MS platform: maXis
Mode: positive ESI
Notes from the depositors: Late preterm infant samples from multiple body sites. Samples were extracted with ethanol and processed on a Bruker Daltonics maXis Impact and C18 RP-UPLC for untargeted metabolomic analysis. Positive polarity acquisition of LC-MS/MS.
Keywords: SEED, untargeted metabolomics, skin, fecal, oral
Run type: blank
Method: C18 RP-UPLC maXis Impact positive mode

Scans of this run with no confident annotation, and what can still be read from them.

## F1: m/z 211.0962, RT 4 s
Vs > 50 %: 105.0342 [C7H5O+ benzoyl]
S 20–50 %: 149.0595 [C9H9O2+ (piece *CCOC(=O)c1ccccc1)]
M 5–20 %: 77.0400 [C6H5+ phenyl]	95.0500 [C6H7O+]	106.0375
W ≤ 5 %: 150.0646
-> Likely 2-(2-Hydroxyethoxy)ethyl benzoate, O=C(OCCOCCO)c1ccccc1 (C11H14O4, [M+H]+). Class: Benzene and substituted derivatives.
Structure candidates for C11H14O4 [M+H]+, most likely first: 2-(2-Hydroxyethoxy)ethyl benzoate, O=C(OCCOCCO)c1ccccc1, p=75% | not listed, p=25%

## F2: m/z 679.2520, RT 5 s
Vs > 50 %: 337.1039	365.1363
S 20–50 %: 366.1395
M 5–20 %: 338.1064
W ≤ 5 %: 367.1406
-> Candidate ion formulas, none certain: C40H39O10+ (score 0.15, explains 100%). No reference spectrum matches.

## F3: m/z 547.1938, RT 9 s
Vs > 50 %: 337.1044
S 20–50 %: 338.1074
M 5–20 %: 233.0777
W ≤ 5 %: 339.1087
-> Candidate ion formulas, none certain: C26H31N2O11+ (score 0.09, explains 100%). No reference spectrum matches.

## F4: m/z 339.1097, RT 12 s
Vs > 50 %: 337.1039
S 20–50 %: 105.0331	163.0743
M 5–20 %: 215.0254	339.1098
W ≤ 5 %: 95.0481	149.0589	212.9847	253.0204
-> [M+Na]+ of C18H18O5; best candidate, uncertain: Diethylene glycol dibenzoate, O=C(OCCOCCOC(=O)c1ccccc1)c1ccccc1. The selected precursor is its M+2 isotope peak.

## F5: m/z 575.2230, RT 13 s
Vs > 50 %: 337.1040	365.1364
S 20–50 %: 261.1102
M 5–20 %: 233.0779 [C11H14NaO4+]	262.1125	338.1085	366.1403
W ≤ 5 %: 234.0846	261.0650	267.0518	339.1194	366.0912	367.1399	417.0813
-> C31H36NaO9+; most likely C31H36O9 as [M+Na]+. No structure assigned.

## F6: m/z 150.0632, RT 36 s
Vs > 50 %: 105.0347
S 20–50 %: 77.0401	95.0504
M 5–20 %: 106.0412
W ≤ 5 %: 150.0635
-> The ion is C9H9O2+. The selected precursor is its M+1 isotope peak.

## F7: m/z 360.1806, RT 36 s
Vs > 50 %: 105.0337 [C7H5O+]	163.0745 [C10H11O2+]
M 5–20 %: 106.0353	149.0590 [C9H9O2+]	164.0783
W ≤ 5 %: 95.0484
-> [M+NH4]+ of C20H22O5; best candidate, uncertain: Di(propylene glycol) dibenzoate, CC(COCC(C)OC(=O)c1ccccc1)OC(=O)c1ccccc1. Class: Benzene and substituted derivatives.
Structure candidates for C20H22O5 [M+NH4]+, most likely first: Di(propylene glycol) dibenzoate, CC(COCC(C)OC(=O)c1ccccc1)OC(=O)c1ccccc1, p=63% | 2-(2-benzoyloxypropoxy)propyl benzoate, CC(COC(=O)c1ccccc1)OCC(C)OC(=O)c1ccccc1, p=14% | 2-(1-benzoyloxypropan-2-yloxy)propyl benzoate, CC(COC(=O)c1ccccc1)OC(C)COC(=O)c1ccccc1, p=6% | 3-(3-benzoyloxypropoxy)propyl benzoate, O=C(OCCCOCCCOC(=O)c1ccccc1)c1ccccc1, p=4% | not listed, p=13%

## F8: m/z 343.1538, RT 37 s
Vs > 50 %: 105.0337 [C7H5O+]	163.0750 [C10H11O2+]
M 5–20 %: 106.0367	164.0779
W ≤ 5 %: 149.0601	212.9834
-> [M+H]+ of C20H22O5; best candidate, uncertain: Di(propylene glycol) dibenzoate, CC(COCC(C)OC(=O)c1ccccc1)OC(=O)c1ccccc1. Class: Benzene and substituted derivatives.
Structure candidates for C20H22O5 [M+H]+, most likely first: Di(propylene glycol) dibenzoate, CC(COCC(C)OC(=O)c1ccccc1)OC(=O)c1ccccc1, p=61% | 2-(2-benzoyloxypropoxy)propyl benzoate, CC(COC(=O)c1ccccc1)OCC(C)OC(=O)c1ccccc1, p=11% | 3-(3-benzoyloxypropoxy)propyl benzoate, O=C(OCCCOCCCOC(=O)c1ccccc1)c1ccccc1, p=10% | 2-(1-benzoyloxypropan-2-yloxy)propyl benzoate, CC(COC(=O)c1ccccc1)OC(C)COC(=O)c1ccccc1, p=9% | not listed, p=9%

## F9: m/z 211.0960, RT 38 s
Vs > 50 %: 105.0340 [C7H5O+ benzoyl]
S 20–50 %: 149.0592 [C9H9O2+ (piece *CCOC(=O)c1ccccc1)]
M 5–20 %: 77.0401 [C6H5+ phenyl]	95.0495 [C6H7O+]	106.0361
W ≤ 5 %: 84.9598	150.0641
-> Likely 2-(2-Hydroxyethoxy)ethyl benzoate, O=C(OCCOCCO)c1ccccc1 (C11H14O4, [M+H]+). Class: Benzene and substituted derivatives.
Structure candidates for C11H14O4 [M+H]+, most likely first: 2-(2-Hydroxyethoxy)ethyl benzoate, O=C(OCCOCCO)c1ccccc1, p=75% | not listed, p=25%

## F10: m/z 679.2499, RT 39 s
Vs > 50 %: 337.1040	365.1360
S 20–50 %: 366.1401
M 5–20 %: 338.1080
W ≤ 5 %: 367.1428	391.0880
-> Candidate ion formulas, none certain: C29H43O18+ (score 0.10, explains 100%). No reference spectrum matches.

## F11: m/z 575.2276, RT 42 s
Vs > 50 %: 261.1094 [C13H18NaO4+]	337.1051	365.1358
S 20–50 %: 366.1386
M 5–20 %: 233.0770 [C11H14NaO4+]	262.1137	338.1087
W ≤ 5 %: 287.0630	339.1076	365.0893	367.1429	391.0868
-> C31H36NaO9+; most likely C31H36O9 as [M+Na]+. No structure assigned.

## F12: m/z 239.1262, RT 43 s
Vs > 50 %: 105.0339 [C7H5O+]
S 20–50 %: 163.0733
M 5–20 %: 106.0383	179.0029	197.0120	215.0225
-> C13H19O4+; most likely C13H18O4 as [M+H]+. No structure assigned. Class: Benzene and substituted derivatives. This scan alone may not settle the call.
Structure candidates for C13H18O4 [M+H]+, most likely first: 1-(2-hydroxypropoxy)propan-2-yl benzoate, CC(O)COCC(C)OC(=O)c1ccccc1, p=30% | 3-(3-hydroxypropoxy)propyl benzoate, O=C(OCCCOCCCO)c1ccccc1, p=11% | 2-(2-hydroxypropoxy)propyl benzoate, CC(O)COC(C)COC(=O)c1ccccc1, p=5% | 1-(1-hydroxypropan-2-yloxy)propan-2-yl benzoate, CC(CO)OCC(C)OC(=O)c1ccccc1, p=5% | 2-(1-hydroxypropan-2-yloxy)propyl benzoate, CC(CO)OC(C)COC(=O)c1ccccc1, p=3% | not listed, p=46%

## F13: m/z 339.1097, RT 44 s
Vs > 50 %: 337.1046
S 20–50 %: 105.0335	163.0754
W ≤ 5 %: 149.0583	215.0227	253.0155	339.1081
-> [M+Na]+ of C18H18O5; best candidate, uncertain: Diethylene glycol dibenzoate, O=C(OCCOCCOC(=O)c1ccccc1)c1ccccc1. The selected precursor is its M+2 isotope peak.

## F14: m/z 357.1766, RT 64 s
Vs > 50 %: 105.0337 [C7H5O+]	163.0749 [C10H11O2+]
S 20–50 %: 197.1287 [C10H17N2O2+]
M 5–20 %: 86.0973 [C5H12N+]	133.0597 [C4H9N2O3+]	149.0594 [C9H9O2+]	164.0786	197.0095 [C8H5O6+]	215.0249	355.2816
-> Best ion formula, uncertain: C15H25N4O6+. This scan alone may not settle the call.

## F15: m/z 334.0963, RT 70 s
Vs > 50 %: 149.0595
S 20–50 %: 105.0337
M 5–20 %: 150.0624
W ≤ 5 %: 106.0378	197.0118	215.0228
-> Candidate ion formulas, none certain: C15H17N3O4P+ (score 0.08, explains 100%). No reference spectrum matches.

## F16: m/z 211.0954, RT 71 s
Vs > 50 %: 105.0341 [C7H5O+ benzoyl]
S 20–50 %: 149.0596 [C9H9O2+ (piece *CCOC(=O)c1ccccc1)]
M 5–20 %: 77.0390 [C6H5+ phenyl]	95.0492 [C6H7O+]	106.0378
W ≤ 5 %: 150.0634
-> Likely 2-(2-Hydroxyethoxy)ethyl benzoate, O=C(OCCOCCO)c1ccccc1 (C11H14O4, [M+H]+). Class: Benzene and substituted derivatives.
Structure candidates for C11H14O4 [M+H]+, most likely first: 2-(2-Hydroxyethoxy)ethyl benzoate, O=C(OCCOCCO)c1ccccc1, p=75% | not listed, p=25%

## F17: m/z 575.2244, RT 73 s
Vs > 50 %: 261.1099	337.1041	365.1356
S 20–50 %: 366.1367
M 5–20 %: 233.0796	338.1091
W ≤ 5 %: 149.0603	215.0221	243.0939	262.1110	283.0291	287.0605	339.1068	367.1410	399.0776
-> C31H36NaO9+; most likely C31H36O9 as [M+Na]+. No structure assigned.

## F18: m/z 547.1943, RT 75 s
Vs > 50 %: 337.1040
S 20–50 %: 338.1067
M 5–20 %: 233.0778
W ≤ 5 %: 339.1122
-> Candidate ion formulas, none certain: C26H31N2O11+ (score 0.09, explains 100%). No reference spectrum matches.

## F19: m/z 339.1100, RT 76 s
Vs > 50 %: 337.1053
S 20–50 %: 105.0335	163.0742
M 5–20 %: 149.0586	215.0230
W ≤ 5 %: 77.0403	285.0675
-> [M+Na]+ of C18H18O5; best candidate, uncertain: Diethylene glycol dibenzoate, O=C(OCCOCCOC(=O)c1ccccc1)c1ccccc1. The selected precursor is its M+2 isotope peak.

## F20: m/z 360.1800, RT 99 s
Vs > 50 %: 105.0335 [C7H5O+]	163.0747 [C10H11O2+]
M 5–20 %: 164.0797	215.0233
W ≤ 5 %: 105.0119	106.0362	149.0649
-> [M+NH4]+ of C20H22O5; best candidate, uncertain: Di(propylene glycol) dibenzoate, CC(COCC(C)OC(=O)c1ccccc1)OC(=O)c1ccccc1. Class: Benzene and substituted derivatives.
Structure candidates for C20H22O5 [M+NH4]+, most likely first: Di(propylene glycol) dibenzoate, CC(COCC(C)OC(=O)c1ccccc1)OC(=O)c1ccccc1, p=63% | 2-(2-benzoyloxypropoxy)propyl benzoate, CC(COC(=O)c1ccccc1)OCC(C)OC(=O)c1ccccc1, p=14% | 2-(1-benzoyloxypropan-2-yloxy)propyl benzoate, CC(COC(=O)c1ccccc1)OC(C)COC(=O)c1ccccc1, p=6% | 3-(3-benzoyloxypropoxy)propyl benzoate, O=C(OCCCOCCCOC(=O)c1ccccc1)c1ccccc1, p=4% | not listed, p=13%

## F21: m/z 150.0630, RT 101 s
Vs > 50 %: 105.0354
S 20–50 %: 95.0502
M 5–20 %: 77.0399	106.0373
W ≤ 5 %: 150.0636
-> The ion is C9H9O2+. The selected precursor is its M+1 isotope peak.

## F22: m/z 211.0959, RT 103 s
Vs > 50 %: 105.0342 [C7H5O+ benzoyl]
S 20–50 %: 149.0601 [C9H9O2+ (piece *CCOC(=O)c1ccccc1)]
M 5–20 %: 95.0490 [C6H7O+]	106.0375
W ≤ 5 %: 77.0399 [C6H5+ phenyl]	150.0625
-> Likely 2-(2-Hydroxyethoxy)ethyl benzoate, O=C(OCCOCCO)c1ccccc1 (C11H14O4, [M+H]+). Class: Benzene and substituted derivatives.
Structure candidates for C11H14O4 [M+H]+, most likely first: 2-(2-Hydroxyethoxy)ethyl benzoate, O=C(OCCOCCO)c1ccccc1, p=75% | not listed, p=25%
